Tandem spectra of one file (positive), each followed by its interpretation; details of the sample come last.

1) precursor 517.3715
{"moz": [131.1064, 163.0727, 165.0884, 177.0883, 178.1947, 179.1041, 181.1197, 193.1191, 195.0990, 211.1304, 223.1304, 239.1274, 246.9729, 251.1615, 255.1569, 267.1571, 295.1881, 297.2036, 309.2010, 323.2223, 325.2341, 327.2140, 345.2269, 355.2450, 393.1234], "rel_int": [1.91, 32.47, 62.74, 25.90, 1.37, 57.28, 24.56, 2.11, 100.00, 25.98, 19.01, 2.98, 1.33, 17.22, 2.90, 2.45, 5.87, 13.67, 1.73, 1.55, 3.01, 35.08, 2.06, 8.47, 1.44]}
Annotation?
[M+Na]+ of C26H54O8; a weak lead is Dodecylheptaglycol, CCCCCCCCCCCCOCCOCCOCCOCCOCCOCCOCCO or something close to it. Likely class: Organooxygen compounds. Another ion of the same compound would help confirm this. Retention time: 5.8 min.
Peak assignments: m/z 355.2450 C18H36NaO5+; m/z 327.2140 C16H32NaO5+; m/z 297.2036 C15H30NaO4+; m/z 211.1304 C10H20NaO3+; m/z 181.1197 C9H18NaO2+

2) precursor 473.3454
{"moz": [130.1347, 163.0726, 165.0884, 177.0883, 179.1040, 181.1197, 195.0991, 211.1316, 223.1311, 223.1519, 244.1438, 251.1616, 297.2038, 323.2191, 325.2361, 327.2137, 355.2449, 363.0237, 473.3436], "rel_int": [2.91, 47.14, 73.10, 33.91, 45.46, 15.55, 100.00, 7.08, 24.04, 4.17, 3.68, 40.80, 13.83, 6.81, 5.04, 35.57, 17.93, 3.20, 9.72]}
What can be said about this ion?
Tentative composition C24H50NaO7+. Another ion of the same compound would help confirm this. Retention time: 5.8 min.
Peak assignments: m/z 473.3436 precursor; m/z 355.2449 C18H36NaO5+; m/z 327.2137 C16H32NaO5+; m/z 325.2361 C17H34NaO4+; m/z 297.2038 C15H30NaO4+; m/z 211.1316 C10H20NaO3+; m/z 181.1197 C9H18NaO2+

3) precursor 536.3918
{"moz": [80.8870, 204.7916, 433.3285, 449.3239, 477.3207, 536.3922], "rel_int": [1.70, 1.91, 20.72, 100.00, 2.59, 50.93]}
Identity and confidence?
Tentative composition C29H55NNaO6+. A better scan would help confirm this. Retention time: 5.8 min.
Peak assignments: m/z 536.3922 precursor; m/z 449.3239 C25H46NaO5+; m/z 433.3285 C25H46NaO4+

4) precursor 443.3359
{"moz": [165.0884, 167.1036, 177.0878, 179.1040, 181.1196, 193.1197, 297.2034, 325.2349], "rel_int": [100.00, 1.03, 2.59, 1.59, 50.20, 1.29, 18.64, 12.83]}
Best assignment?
Tentative composition C23H48NaO6+. Another ion of the same compound would help confirm this. Retention time: 5.9 min.
Peak assignments: m/z 325.2349 C17H34NaO4+; m/z 297.2034 C15H30NaO4+; m/z 181.1196 C9H18NaO2+

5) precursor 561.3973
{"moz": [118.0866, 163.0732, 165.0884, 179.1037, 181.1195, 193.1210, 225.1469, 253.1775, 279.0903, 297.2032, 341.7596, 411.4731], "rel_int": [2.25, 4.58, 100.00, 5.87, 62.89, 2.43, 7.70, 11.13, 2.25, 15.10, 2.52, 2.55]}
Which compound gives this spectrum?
Tentative composition C28H58NaO9+. Another ion of the same compound would help confirm this. Retention time: 5.9 min.
Peak assignments: m/z 297.2032 C15H30NaO4+; m/z 253.1775 C13H26NaO3+; m/z 225.1469 C11H22NaO3+; m/z 181.1195 C9H18NaO2+

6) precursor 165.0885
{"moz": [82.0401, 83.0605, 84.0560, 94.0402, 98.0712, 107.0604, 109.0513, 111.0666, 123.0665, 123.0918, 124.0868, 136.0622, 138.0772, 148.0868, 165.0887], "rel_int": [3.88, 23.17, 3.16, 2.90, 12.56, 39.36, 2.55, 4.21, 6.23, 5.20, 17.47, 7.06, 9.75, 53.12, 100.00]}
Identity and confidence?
Tentative composition C6H9N6+. Retention time: 5.9 min.

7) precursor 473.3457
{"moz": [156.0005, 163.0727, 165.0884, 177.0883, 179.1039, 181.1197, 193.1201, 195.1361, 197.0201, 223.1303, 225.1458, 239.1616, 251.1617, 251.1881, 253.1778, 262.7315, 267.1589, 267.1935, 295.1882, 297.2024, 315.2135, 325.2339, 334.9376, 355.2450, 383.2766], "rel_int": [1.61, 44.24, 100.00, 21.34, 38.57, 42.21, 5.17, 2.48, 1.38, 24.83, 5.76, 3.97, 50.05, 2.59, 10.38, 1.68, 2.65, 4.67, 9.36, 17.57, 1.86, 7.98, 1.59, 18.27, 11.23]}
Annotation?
Formula candidates: C24H50NaO7+ 0.12. Retention time: 6.0 min.

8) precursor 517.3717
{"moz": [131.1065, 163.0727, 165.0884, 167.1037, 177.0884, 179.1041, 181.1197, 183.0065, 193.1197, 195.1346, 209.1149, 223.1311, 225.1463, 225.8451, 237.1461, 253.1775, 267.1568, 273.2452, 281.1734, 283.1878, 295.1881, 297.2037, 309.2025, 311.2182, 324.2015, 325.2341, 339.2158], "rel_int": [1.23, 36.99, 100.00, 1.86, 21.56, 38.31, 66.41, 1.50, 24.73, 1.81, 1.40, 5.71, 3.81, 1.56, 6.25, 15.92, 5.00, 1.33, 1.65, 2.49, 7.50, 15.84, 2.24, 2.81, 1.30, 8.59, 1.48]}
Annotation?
Formula candidates: C26H54NaO8+ 0.15. Retention time: 6.0 min.

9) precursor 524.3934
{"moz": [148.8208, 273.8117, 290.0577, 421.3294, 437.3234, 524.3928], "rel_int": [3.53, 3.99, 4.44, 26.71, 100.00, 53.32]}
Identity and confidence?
Tentative composition C28H55NNaO6+. A better scan would help confirm this. Retention time: 6.2 min.
Peak assignments: m/z 524.3928 precursor; m/z 437.3234 C24H46NaO5+

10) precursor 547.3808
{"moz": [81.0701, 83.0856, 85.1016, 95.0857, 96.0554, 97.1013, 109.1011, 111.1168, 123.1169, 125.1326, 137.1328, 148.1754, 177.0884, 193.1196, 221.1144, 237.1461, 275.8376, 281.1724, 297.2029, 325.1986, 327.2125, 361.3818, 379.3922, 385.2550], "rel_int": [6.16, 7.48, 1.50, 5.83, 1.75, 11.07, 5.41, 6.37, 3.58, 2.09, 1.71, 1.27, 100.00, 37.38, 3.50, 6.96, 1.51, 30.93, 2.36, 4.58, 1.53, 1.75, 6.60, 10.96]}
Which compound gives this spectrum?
By mass alone: 111.1168 C8H15+, 109.1011 C8H13+, 97.1013 C7H13+, 95.0857 C7H11+, 83.0856 C6H11+, 81.0701 C6H9+. Retention time: 6.2 min.

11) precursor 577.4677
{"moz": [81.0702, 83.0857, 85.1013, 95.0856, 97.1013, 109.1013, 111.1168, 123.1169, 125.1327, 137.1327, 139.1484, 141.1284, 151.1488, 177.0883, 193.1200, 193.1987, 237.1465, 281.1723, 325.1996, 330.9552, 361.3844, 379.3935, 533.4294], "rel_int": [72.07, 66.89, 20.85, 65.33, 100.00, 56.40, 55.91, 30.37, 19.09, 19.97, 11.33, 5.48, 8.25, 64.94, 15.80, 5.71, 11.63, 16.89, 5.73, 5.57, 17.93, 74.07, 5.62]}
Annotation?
[M+H]+ of C32H64O8; probably CC(O)CCCCCCCCCCCCCCCCCCCCCC(O)CCOC1OC(CO)C(O)C(O)C1O or a near isomer. Retention time: 6.2 min.
Candidates for C32H64O8 [M+H]+, with the chance of each: CC(O)CCCCCCCCCCCCCCCCCCCCCC(O)CCOC1OC(CO)C(O)C(O)C1O, p=0.76; something else, p=0.24
Peak assignments: m/z 379.3935 C26H51O+; m/z 151.1488 C11H19+; m/z 141.1284 C9H17O+; m/z 139.1484 C10H19+; m/z 137.1327 C10H17+; m/z 125.1327 C9H17+; m/z 123.1169 C9H15+; m/z 111.1168 C8H15+; m/z 109.1013 C8H13+; m/z 97.1013 C7H13+; m/z 95.0856 C7H11+; m/z 85.1013 C6H13+; m/z 83.0857 C6H11+; m/z 81.0702 C6H9+

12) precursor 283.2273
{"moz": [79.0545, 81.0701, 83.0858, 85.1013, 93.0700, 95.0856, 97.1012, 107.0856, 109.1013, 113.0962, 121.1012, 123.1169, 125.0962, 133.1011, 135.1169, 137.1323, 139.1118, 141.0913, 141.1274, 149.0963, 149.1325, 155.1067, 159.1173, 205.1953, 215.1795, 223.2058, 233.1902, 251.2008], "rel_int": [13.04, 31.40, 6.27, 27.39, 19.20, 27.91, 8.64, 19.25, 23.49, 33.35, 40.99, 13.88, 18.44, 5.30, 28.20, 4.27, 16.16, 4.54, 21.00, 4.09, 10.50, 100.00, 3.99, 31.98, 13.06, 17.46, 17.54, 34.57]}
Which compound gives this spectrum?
A weak lead: FA 16:2;O methyl ester, C17H30O3, [M+H]+. Retention time: 6.2 min.
Peak assignments: m/z 251.2008 C16H27O2+; m/z 233.1902 C16H25O+; m/z 223.2058 C15H27O+; m/z 215.1795 C16H23+; m/z 205.1953 C15H25+; m/z 155.1067 C9H15O2+; m/z 149.1325 C11H17+; m/z 149.0963 C10H13O+; m/z 141.1274 C9H17O+; m/z 141.0913 C8H13O2+; m/z 139.1118 C9H15O+; m/z 137.1323 C10H17+; m/z 135.1169 C10H15+; m/z 133.1011 C10H13+; m/z 125.0962 C8H13O+; m/z 123.1169 C9H15+; m/z 121.1012 C9H13+; m/z 113.0962 C7H13O+; m/z 109.1013 C8H13+; m/z 107.0856 C8H11+; m/z 97.1012 C7H13+; m/z 95.0856 C7H11+; m/z 93.0700 C7H9+; m/z 85.1013 C6H13+; m/z 83.0858 C6H11+; m/z 81.0701 C6H9+; m/z 79.0545 C6H7+

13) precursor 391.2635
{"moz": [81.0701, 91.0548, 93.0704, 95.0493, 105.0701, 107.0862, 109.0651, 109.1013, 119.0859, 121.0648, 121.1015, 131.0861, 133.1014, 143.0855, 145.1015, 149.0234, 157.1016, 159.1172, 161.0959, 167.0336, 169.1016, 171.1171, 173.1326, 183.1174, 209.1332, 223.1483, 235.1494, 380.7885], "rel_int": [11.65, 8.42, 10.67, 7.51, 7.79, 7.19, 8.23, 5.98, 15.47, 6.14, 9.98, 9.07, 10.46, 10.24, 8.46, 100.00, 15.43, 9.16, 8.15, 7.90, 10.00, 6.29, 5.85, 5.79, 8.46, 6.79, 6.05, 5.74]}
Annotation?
Formula candidates: C19H39N2O4S+ 0.34. By mass alone: 173.1326 C13H17+, 171.1171 C13H15+, 169.1016 C13H13+, 159.1172 C12H15+, 157.1016 C12H13+, 145.1015 C11H13+, 143.0855 C11H11+, 133.1014 C10H13+, 131.0861 C10H11+, 121.1015 C9H13+, 119.0859 C9H11+, 109.1013 C8H13+, 109.0651 C7H9O+, 107.0862 C8H11+, 105.0701 C8H9+, 95.0493 C6H7O+, 93.0704 C7H9+, 91.0548 C7H7+, 81.0701 C6H9+. Retention time: 6.3 min.

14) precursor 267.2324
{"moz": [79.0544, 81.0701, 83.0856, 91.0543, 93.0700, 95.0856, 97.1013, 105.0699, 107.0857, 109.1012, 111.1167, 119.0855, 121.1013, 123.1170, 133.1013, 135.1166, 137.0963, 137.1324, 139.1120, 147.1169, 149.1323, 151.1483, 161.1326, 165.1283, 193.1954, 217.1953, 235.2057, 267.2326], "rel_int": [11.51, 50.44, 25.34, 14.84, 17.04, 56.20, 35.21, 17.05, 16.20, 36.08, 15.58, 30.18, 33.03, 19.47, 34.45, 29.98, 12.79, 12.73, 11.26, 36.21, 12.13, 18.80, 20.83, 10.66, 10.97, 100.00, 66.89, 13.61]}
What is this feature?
A weak lead: FA 16:1;O methyl ester, C17H32O3, [M+H-H2O]+. Retention time: 6.5 min.
Peak assignments: m/z 267.2326 precursor; m/z 235.2057 C16H27O+; m/z 217.1953 C16H25+; m/z 193.1954 C14H25+; m/z 165.1283 C11H17O+; m/z 151.1483 C11H19+; m/z 149.1323 C11H17+; m/z 139.1120 C9H15O+; m/z 137.1324 C10H17+; m/z 137.0963 C9H13O+; m/z 135.1166 C10H15+; m/z 133.1013 C10H13+; m/z 123.1170 C9H15+; m/z 121.1013 C9H13+; m/z 119.0855 C9H11+; m/z 111.1167 C8H15+; m/z 109.1012 C8H13+; m/z 107.0857 C8H11+; m/z 105.0699 C8H9+; m/z 97.1013 C7H13+; m/z 95.0856 C7H11+; m/z 93.0700 C7H9+; m/z 91.0543 C7H7+; m/z 83.0856 C6H11+; m/z 81.0701 C6H9+; m/z 79.0544 C6H7+

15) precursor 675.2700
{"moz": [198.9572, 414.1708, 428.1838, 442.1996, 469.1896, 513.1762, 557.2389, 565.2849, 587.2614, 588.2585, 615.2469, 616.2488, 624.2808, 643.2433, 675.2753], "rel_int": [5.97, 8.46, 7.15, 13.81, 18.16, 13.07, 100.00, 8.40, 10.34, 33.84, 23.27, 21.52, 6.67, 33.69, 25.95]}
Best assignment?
Tentative composition C35H39N4O10+. Retention time: 6.6 min.
Peak assignments: m/z 643.2433 C34H35N4O9+; m/z 615.2469 C33H35N4O8+; m/z 414.1708 C26H24NO4+

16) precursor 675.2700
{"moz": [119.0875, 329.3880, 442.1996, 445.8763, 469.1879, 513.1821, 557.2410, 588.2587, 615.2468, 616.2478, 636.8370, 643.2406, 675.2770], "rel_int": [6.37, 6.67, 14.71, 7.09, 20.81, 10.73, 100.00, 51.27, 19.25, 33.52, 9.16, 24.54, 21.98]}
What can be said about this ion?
Tentative composition C35H39N4O10+. Retention time: 6.6 min.
Peak assignments: m/z 643.2406 C34H35N4O9+; m/z 615.2468 C33H35N4O8+; m/z 588.2587 C34H38NO8+; m/z 513.1821 C33H25N2O4+

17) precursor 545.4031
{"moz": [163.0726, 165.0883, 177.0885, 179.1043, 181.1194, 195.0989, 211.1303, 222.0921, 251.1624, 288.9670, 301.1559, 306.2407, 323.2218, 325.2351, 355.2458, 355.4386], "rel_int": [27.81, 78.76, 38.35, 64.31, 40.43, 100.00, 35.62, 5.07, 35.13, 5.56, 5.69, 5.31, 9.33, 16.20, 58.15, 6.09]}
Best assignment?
Likely formula C28H58O8 ([M+Na]+, ion C28H58NaO8+). Another ion of the same compound would help confirm this. Retention time: 6.8 min.
Peak assignments: m/z 355.2458 C18H36NaO5+; m/z 325.2351 C17H34NaO4+; m/z 211.1303 C10H20NaO3+; m/z 181.1194 C9H18NaO2+

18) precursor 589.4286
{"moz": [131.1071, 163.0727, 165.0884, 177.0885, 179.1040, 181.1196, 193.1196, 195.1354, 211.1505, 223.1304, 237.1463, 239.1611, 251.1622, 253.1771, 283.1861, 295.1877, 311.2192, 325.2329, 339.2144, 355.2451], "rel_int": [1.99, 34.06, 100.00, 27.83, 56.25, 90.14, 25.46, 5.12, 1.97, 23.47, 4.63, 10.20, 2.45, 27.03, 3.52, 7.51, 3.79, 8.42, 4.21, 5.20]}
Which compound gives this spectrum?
Not annotated. Retention time: 6.9 min.

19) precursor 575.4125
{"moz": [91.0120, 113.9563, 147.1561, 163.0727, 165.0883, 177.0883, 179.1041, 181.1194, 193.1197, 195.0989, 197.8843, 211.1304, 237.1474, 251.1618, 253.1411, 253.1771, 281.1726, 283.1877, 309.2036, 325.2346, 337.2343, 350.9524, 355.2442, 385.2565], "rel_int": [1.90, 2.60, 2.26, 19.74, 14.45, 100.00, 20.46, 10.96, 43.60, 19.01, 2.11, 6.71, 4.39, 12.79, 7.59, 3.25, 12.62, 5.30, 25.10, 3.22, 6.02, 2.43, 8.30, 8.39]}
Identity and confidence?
No confident match or formula. Retention time: 7.0 min.

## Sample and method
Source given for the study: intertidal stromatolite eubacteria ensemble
MS platform: Q Exactive
Preparation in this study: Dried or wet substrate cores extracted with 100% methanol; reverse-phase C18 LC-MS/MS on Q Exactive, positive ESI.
Extract: methanol (100%)
Method: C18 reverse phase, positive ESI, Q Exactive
Core depth: top
Material: stromatolite substrate core
Dataset: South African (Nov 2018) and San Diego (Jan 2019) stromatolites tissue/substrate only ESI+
